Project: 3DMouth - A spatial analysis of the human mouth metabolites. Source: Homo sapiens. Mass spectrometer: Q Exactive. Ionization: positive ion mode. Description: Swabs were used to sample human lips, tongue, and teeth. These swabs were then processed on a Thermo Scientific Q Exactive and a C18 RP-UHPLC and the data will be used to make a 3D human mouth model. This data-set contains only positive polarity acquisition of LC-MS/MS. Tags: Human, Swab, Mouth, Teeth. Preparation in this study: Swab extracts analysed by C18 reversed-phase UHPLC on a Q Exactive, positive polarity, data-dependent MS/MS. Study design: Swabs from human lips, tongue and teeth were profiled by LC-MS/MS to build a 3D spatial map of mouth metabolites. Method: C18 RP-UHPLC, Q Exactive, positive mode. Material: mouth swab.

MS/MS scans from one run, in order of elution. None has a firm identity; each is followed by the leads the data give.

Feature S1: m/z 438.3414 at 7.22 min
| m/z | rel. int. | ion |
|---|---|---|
| 85.102 | 222 | C6H13+ |
| 89.060 | 999 | C4H9O2+ |
| 133.086 | 524 | C6H13O3+ |
| 177.112 | 119 |  |
| 200.240 | 60 |  |
| 239.148 | 283 |  |
| 393.320 | 250 |  |
| 394.324 | 85 |  |
ID: Best ion formula, uncertain: C22H48NO7+. Confidence 0.53.

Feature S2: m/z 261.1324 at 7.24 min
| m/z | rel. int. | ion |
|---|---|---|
| 83.050 | 105 | C5H7O+ |
| 95.087 | 59 | C7H11+ |
| 111.044 | 161 | C6H7O2+ |
| 114.093 | 79 |  |
| 127.076 | 105 | C7H11O2+ |
| 129.055 | 100 | C6H9O3+ |
| 149.023 | 110 |  |
| 155.070 | 999 | C8H11O3+ |
| 156.076 | 75 |  |
| 173.081 | 287 | C8H13O4+ loss of C4H8O2 |
| 217.110 | 62 |  |
| 261.132 | 438 | C12H21O6+ (precursor) |
ID: Best ion formula, uncertain: C12H21O6+. May be an in-source fragment. Confidence 0.87.

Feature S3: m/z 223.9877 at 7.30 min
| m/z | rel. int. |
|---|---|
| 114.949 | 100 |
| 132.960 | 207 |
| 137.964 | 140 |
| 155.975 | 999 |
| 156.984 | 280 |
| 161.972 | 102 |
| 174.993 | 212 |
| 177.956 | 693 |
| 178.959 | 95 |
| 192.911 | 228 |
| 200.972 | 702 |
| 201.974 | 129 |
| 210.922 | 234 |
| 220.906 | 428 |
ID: Likely inorganic or metal-containing ion. Confidence 0.80.

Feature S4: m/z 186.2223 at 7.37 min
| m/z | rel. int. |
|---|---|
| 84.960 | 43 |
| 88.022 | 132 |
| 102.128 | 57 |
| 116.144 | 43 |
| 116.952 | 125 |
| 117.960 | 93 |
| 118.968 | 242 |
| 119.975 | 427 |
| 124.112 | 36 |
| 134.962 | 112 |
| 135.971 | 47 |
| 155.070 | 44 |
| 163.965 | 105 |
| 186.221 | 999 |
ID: Best ion formula, uncertain: C12H28N+. This scan alone may not settle the call. Much of the strong signal is not assigned to this ion.

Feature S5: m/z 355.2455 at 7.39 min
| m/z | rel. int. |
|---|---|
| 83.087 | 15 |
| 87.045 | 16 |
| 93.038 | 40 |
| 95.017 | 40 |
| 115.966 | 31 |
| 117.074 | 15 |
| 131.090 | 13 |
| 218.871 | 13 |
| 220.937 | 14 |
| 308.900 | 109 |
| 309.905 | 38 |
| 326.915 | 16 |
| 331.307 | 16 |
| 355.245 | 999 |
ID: Ion formula C18H36NaO5+; adduct and structure open. Another ion of the same compound would help confirm this.

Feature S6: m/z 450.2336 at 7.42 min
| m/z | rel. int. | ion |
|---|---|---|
| 83.050 | 44 | C5H7O+ |
| 111.044 | 119 | C6H7O2+ |
| 155.070 | 999 | C8H11O3+ |
| 156.074 | 95 |  |
| 173.081 | 216 | C8H13O4+ |
| 217.107 | 178 | C10H17O5+ |
| 389.180 | 97 | C18H29O9+ loss of C2H7NO |
| 433.207 | 700 | C20H33O10+ loss of NH3 |
| 434.210 | 205 |  |
ID: Likely 1,4,7,14,17,20-hexaoxacyclohexacosane-8,13,21,26-tetrone, O=C1CCCCC(=O)OCCOCCOC(=O)CCCCC(=O)OCCOCCO1 (C20H32O10, [M+NH4]+). Likely class: Carboxylic acids and derivatives. Confidence 0.74.
Candidates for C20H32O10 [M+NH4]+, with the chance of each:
- 74% 1,4,7,14,17,20-hexaoxacyclohexacosane-8,13,21,26-tetrone, O=C1CCCCC(=O)OCCOCCOC(=O)CCCCC(=O)OCCOCCO1
- 26% not listed

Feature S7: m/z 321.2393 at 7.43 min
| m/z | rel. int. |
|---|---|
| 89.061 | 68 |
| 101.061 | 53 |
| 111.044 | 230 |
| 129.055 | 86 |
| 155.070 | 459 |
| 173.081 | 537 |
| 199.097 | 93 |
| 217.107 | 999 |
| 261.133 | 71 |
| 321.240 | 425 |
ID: Best ion formula, uncertain: C18H34NaO3+. This scan alone may not settle the call. Much of the strong signal is not assigned to this ion.

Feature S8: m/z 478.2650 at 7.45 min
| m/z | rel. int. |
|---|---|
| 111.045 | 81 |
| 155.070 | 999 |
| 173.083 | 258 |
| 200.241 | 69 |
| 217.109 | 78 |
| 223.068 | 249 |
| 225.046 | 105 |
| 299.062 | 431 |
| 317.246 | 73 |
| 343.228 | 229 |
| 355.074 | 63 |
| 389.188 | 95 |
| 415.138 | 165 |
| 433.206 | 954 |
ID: Mass differences fit C2H7N to 433.206. By mass alone: 111.045 C6H7O2+.

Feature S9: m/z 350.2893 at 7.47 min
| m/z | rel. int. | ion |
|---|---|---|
| 81.071 | 226 | C6H9+ |
| 85.102 | 310 | C6H13+ |
| 89.060 | 999 |  |
| 95.086 | 273 | C7H11+ |
| 109.103 | 188 |  |
| 133.088 | 259 |  |
| 151.096 | 947 | C6H15O4+ |
| 179.094 | 174 |  |
| 285.173 | 223 |  |
| 286.181 | 156 |  |
| 303.184 | 250 |  |
| 304.188 | 222 |  |
| 305.271 | 223 | C17H37O4+ loss of CH3NO |
| 335.294 | 290 |  |
ID: Likely formula C18H36O5 ([M+NH4]+, ion C18H40NO5+). This scan alone may not settle the call. Confidence 0.79.
Candidates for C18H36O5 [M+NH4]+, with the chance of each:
- 11% CCCCCCCCCCCOCCOCCOCCOC=O (in silico)
- 89% not listed

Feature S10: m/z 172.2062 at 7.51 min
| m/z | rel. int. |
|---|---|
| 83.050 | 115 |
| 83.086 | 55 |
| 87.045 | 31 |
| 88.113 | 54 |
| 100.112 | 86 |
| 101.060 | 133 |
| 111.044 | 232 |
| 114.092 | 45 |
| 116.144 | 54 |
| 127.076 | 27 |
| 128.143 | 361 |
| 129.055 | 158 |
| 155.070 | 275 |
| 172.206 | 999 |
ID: Best ion formula, uncertain: C11H26N+. This spectrum alone may not be enough to confirm it.

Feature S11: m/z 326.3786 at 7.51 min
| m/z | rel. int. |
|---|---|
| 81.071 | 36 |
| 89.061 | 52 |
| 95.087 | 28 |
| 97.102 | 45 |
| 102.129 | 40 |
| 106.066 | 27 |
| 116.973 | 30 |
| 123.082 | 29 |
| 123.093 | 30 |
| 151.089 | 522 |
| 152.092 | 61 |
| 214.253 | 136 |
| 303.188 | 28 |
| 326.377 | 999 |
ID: By mass alone: 123.093 C7H11N2+, 123.082 C8H11O+, 106.066 C7H8N+, 102.129 C6H16N+, 97.102 C7H13+, 95.087 C7H11+, 89.061 C4H9O2+, 81.071 C6H9+.

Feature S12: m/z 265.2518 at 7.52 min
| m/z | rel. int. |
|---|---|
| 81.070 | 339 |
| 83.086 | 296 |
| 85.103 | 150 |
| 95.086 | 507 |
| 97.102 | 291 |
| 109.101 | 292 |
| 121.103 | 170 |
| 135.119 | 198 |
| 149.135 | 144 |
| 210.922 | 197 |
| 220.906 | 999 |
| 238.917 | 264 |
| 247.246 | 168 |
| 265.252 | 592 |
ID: Best ion formula, uncertain: C18H33O+. This scan alone may not settle the call.

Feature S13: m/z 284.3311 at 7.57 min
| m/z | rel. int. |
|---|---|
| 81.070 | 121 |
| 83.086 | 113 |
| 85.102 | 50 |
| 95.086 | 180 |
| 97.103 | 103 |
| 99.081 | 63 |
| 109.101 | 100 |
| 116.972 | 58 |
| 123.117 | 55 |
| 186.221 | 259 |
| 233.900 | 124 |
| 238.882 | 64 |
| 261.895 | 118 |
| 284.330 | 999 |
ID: By mass alone: 85.102 C6H13+, 83.086 C6H11+, 81.070 C6H9+.

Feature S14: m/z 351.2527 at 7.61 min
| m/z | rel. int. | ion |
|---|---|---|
| 81.071 | 210 | C6H9+ |
| 85.102 | 98 | C6H13+ |
| 89.060 | 351 |  |
| 95.087 | 215 |  |
| 109.102 | 64 | C8H13+ |
| 111.045 | 86 | C6H7O2+ |
| 151.098 | 262 | C6H15O4+ |
| 173.082 | 77 | C8H13O4+ |
| 184.075 | 80 |  |
| 217.110 | 74 |  |
| 305.249 | 187 |  |
| 306.909 | 101 |  |
| 335.299 | 186 |  |
| 351.250 | 999 | C19H36NaO4+ (precursor) |
ID: Likely formula C19H36O4 ([M+Na]+, ion C19H36NaO4+). This scan alone may not settle the call. Confidence 0.71.

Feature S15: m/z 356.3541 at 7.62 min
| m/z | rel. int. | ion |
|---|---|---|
| 81.070 | 238 | C6H9+ |
| 83.086 | 428 | C6H11+ |
| 95.086 | 330 | C7H11+ |
| 97.102 | 417 | C7H13+ |
| 109.102 | 194 | C8H13+ |
| 111.117 | 210 | C8H15+ |
| 114.092 | 161 | C6H12NO+ |
| 115.964 | 204 |  |
| 121.101 | 177 | C9H13+ |
| 135.118 | 208 | C10H15+ |
| 303.306 | 211 | C22H39+ loss of 2 H2O + NH3 |
| 321.314 | 319 |  |
| 338.341 | 999 | C22H44NO+ loss of H2O |
| 339.345 | 293 |  |
ID: Likely formula C22H45NO2 ([M+H]+, ion C22H46NO2+). Likely class: Fatty Acyls. Confidence 0.87.

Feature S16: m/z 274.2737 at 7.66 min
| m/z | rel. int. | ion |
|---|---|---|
| 81.071 | 19 | C6H9+ |
| 83.087 | 15 | C6H11+ |
| 84.961 | 14 |  |
| 88.077 | 62 |  |
| 106.088 | 67 |  |
| 135.118 | 14 | C10H15+ |
| 210.222 | 120 | C14H28N+ loss of C2H8O2 |
| 211.226 | 17 |  |
| 212.922 | 15 |  |
| 228.236 | 26 |  |
| 235.050 | 14 |  |
| 250.906 | 14 |  |
| 256.266 | 23 | C16H34NO+ loss of H2O |
| 274.274 | 999 | C16H36NO2+ (precursor) |
ID: Ion formula C16H36NO2+; adduct and structure open. This scan alone may not settle the call. Confidence 0.92.

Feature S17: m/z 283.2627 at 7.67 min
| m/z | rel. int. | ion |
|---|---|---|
| 81.070 | 794 | C6H9+ |
| 83.086 | 872 | C6H11+ |
| 85.102 | 545 | C6H13+ |
| 93.070 | 431 | C7H9+ |
| 95.086 | 999 | C7H11+ |
| 97.102 | 856 | C7H13+ |
| 107.086 | 516 | C8H11+ |
| 109.101 | 560 | C8H13+ |
| 121.101 | 616 | C9H13+ |
| 135.117 | 679 | C10H15+ |
| 149.132 | 539 | C11H17+ |
| 186.222 | 661 |  |
| 233.899 | 449 |  |
| 247.242 | 615 |  |
ID: Ion formula C18H35O2+; adduct and structure open. This scan alone may not settle the call. Confidence 0.96.

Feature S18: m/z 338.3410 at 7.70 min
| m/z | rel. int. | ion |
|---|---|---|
| 81.070 | 345 | C6H9+ |
| 83.086 | 482 | C6H11+ |
| 95.086 | 355 | C7H11+ |
| 97.102 | 502 | C7H13+ |
| 100.076 | 159 | C5H10NO+ |
| 109.102 | 223 | C8H13+ |
| 111.117 | 236 | C8H15+ |
| 114.091 | 210 | C6H12NO+ |
| 121.101 | 204 | C9H13+ |
| 135.117 | 265 | C10H15+ |
| 149.132 | 179 | C11H17+ |
| 303.304 | 299 |  |
| 321.321 | 272 |  |
| 338.341 | 999 | C22H44NO+ (precursor) |
ID: Likely formula C22H43NO ([M+H]+, ion C22H44NO+). Likely class: Fatty Acyls. Confidence 0.97.

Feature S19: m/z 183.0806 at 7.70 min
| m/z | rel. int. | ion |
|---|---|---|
| 95.050 | 51 | C6H7O+ loss of C7H4 |
| 105.034 | 999 | C7H5O+ benzoyl |
| 106.037 | 90 |  |
| 113.964 | 60 |  |
| 114.956 | 61 |  |
| 115.964 | 50 |  |
| 116.972 | 103 |  |
| 117.980 | 198 |  |
| 132.967 | 44 |  |
| 161.969 | 52 |  |
| 183.080 | 210 | C13H11O+ (precursor) |
ID: Likely Benzophenone, O=C(c1ccccc1)c1ccccc1 (C13H10O, [M+H]+). Likely class: Benzene and substituted derivatives. Confidence 0.78.
Candidates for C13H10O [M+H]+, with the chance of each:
- 78% Benzophenone, O=C(c1ccccc1)c1ccccc1
- 22% not listed

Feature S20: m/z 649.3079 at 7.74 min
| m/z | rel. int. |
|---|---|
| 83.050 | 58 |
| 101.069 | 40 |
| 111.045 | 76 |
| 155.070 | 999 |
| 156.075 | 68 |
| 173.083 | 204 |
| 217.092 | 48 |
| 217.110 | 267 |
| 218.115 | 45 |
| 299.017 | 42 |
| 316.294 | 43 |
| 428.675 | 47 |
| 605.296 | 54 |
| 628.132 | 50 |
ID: By mass alone: 111.045 C6H7O2+, 83.050 C5H7O+.

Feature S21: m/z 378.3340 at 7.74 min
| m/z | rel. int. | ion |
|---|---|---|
| 85.102 | 31 | C6H13+ |
| 89.060 | 125 |  |
| 133.088 | 69 |  |
| 195.125 | 27 |  |
| 200.239 | 15 | C13H30N+ |
| 217.108 | 15 |  |
| 239.276 | 15 |  |
| 295.140 | 22 |  |
| 314.849 | 15 |  |
| 315.169 | 72 |  |
| 333.178 | 53 |  |
| 335.284 | 27 |  |
| 357.021 | 17 |  |
| 378.334 | 999 | C22H45NNaO2+ (precursor) |
ID: Best ion formula, uncertain: C22H45NNaO2+. Another ion of the same compound would help confirm this. Confidence 0.89.

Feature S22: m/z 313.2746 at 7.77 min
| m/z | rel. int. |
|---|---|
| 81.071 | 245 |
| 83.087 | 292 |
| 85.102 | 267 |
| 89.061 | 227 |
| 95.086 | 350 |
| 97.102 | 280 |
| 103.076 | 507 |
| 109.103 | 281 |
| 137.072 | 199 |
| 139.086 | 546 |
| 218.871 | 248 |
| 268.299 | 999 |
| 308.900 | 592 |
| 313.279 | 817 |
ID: By mass alone: 109.103 C8H13+, 97.102 C7H13+, 95.086 C7H11+, 89.061 C4H9O2+, 85.102 C6H13+, 83.087 C6H11+, 81.071 C6H9+.

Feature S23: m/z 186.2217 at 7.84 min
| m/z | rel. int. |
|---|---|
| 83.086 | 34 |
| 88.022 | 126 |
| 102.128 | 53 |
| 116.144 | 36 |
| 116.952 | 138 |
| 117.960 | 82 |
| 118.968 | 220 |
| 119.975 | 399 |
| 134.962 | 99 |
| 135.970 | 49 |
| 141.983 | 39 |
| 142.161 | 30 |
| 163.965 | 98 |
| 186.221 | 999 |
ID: Best ion formula, uncertain: C12H28N+. This scan alone may not settle the call.

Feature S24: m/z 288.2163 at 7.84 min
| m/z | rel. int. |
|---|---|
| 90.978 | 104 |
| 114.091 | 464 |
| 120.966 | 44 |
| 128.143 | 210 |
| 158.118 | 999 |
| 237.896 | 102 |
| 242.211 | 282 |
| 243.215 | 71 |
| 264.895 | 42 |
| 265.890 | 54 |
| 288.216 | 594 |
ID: Mass differences fit CH2O2 to 242.211. Ranked ion formulas (unconfirmed): C15H30NO4+, score 0.58. The first would be C15H29NO4 as [M+H]+. Assuming C15H30NO4+: fragments: 242.211 C14H28NO2+, 158.118 C8H16NO2+, 128.143 C8H18N+, 114.091 C6H12NO+.

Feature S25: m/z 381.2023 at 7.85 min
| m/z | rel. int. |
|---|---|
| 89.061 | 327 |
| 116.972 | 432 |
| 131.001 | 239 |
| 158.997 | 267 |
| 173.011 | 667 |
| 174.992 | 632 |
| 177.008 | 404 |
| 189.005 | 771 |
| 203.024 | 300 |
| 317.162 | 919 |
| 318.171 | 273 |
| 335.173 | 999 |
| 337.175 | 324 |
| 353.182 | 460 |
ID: By mass alone: 89.061 C4H9O2+.

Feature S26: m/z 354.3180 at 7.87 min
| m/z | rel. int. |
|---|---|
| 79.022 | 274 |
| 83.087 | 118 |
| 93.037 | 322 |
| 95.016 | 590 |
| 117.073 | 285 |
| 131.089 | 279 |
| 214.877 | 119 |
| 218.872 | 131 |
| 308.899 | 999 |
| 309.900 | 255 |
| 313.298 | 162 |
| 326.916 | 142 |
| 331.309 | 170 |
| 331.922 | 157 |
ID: By mass alone: 83.087 C6H11+.

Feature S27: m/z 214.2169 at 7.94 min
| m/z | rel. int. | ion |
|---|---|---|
| 83.050 | 22 | C5H7O+ |
| 83.087 | 51 | C6H11+ |
| 87.045 | 27 |  |
| 99.081 | 193 | C6H11O+ |
| 111.045 | 55 |  |
| 116.144 | 246 | C7H18N+ loss of C6H10O |
| 128.145 | 67 | C8H18N+ loss of C5H10O |
| 129.056 | 49 |  |
| 130.123 | 161 | C7H16NO+ loss of C6H12 |
| 151.942 | 25 |  |
| 155.071 | 90 |  |
| 157.028 | 30 |  |
| 198.224 | 71 |  |
| 214.217 | 999 | C13H28NO+ (precursor) |
ID: Likely formula C13H27NO ([M+H]+, ion C13H28NO+). This scan alone may not settle the call. Confidence 0.91.

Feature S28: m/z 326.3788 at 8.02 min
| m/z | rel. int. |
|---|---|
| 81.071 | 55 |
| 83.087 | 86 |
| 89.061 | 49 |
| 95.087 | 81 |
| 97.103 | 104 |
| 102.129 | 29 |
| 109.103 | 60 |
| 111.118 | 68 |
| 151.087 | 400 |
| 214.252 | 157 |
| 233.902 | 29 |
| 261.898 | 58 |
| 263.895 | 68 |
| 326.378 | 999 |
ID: Best ion formula, uncertain: C22H48N+. This spectrum alone may not be enough to confirm it.

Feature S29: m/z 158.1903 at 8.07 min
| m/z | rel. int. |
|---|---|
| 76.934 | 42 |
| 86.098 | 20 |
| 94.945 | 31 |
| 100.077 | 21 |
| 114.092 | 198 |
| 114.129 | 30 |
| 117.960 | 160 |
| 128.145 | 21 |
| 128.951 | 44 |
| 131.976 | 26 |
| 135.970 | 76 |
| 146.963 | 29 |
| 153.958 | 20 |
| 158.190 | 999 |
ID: Likely inorganic or metal-containing ion. This scan alone may not settle the call. Confidence 0.71.
